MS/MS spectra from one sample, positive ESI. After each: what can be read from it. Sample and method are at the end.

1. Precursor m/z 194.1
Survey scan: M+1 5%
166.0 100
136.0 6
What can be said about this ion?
Tentative composition C10H12NO3+. This spectrum alone may not be enough to confirm it. It comes off at 2355 s. Energy setting: 35.

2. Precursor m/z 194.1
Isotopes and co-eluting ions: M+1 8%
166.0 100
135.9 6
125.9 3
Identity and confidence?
Tentative composition C10H12NO3+. This spectrum alone may not be enough to confirm it. It comes off at 2397 s. Energy setting: 35.

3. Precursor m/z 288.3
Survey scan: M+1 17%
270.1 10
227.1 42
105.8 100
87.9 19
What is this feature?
Tentative composition C16H34NO3+. This spectrum alone may not be enough to confirm it. It comes off at 2442 s. Energy setting: 35.

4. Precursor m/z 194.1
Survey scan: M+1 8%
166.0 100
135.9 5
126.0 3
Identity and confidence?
Tentative composition C10H12NO3+. This spectrum alone may not be enough to confirm it. It comes off at 2481 s. Energy setting: 35.

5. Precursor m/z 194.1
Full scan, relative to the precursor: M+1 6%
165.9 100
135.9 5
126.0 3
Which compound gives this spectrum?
Tentative composition C10H12NO3+. This spectrum alone may not be enough to confirm it. It comes off at 2546 s. Energy setting: 35.

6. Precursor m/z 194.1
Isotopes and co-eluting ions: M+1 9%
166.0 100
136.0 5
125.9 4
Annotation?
Tentative composition C10H12NO3+. This spectrum alone may not be enough to confirm it. It comes off at 2597 s. Energy setting: 35.

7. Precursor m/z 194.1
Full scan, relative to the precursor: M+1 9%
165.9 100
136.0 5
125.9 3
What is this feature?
Tentative composition C10H12NO3+. This spectrum alone may not be enough to confirm it. It comes off at 2635 s. Energy setting: 35.

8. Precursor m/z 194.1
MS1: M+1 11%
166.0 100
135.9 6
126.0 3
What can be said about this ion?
Tentative composition C10H12NO3+. This spectrum alone may not be enough to confirm it. It comes off at 2686 s. Energy setting: 35.

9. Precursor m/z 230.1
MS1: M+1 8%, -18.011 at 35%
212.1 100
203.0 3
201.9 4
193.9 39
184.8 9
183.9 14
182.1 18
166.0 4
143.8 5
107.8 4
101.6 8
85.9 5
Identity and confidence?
Tentative composition C10H16NO5+. This spectrum alone may not be enough to confirm it. It comes off at 2713 s. Energy setting: 35.

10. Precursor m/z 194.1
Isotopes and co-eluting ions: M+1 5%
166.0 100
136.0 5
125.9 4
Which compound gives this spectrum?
Tentative composition C10H12NO3+. This spectrum alone may not be enough to confirm it. It comes off at 2721 s. Energy setting: 35.

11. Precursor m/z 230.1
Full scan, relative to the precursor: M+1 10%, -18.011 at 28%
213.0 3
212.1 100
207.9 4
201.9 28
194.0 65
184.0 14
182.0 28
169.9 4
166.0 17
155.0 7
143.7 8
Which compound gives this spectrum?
Tentative composition C10H16NO5+. This spectrum alone may not be enough to confirm it. It comes off at 2768 s. Energy setting: 35.

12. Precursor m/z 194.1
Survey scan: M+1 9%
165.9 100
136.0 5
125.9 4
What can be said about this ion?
Tentative composition C10H12NO3+. This spectrum alone may not be enough to confirm it. It comes off at 2816 s. Energy setting: 35.

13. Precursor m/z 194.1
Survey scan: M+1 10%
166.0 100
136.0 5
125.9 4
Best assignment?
Tentative composition C10H12NO3+. This spectrum alone may not be enough to confirm it. It comes off at 2847 s. Energy setting: 35.

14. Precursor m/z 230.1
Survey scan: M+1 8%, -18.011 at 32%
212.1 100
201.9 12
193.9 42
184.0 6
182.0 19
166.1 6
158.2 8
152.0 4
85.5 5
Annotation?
Tentative composition C10H16NO5+. This spectrum alone may not be enough to confirm it. It comes off at 2854 s. Energy setting: 35.

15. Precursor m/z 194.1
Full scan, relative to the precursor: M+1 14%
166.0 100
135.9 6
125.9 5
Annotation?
Tentative composition C10H12NO3+. This spectrum alone may not be enough to confirm it. It comes off at 2890 s. Energy setting: 35.

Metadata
Study organism: Solanum lycopersicum
MS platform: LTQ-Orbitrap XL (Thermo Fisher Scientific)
This injection: organism: Solanum lycopersicum; isolate: KTP001; dev stage: stage 3 fruit; tissue: fruit
Project: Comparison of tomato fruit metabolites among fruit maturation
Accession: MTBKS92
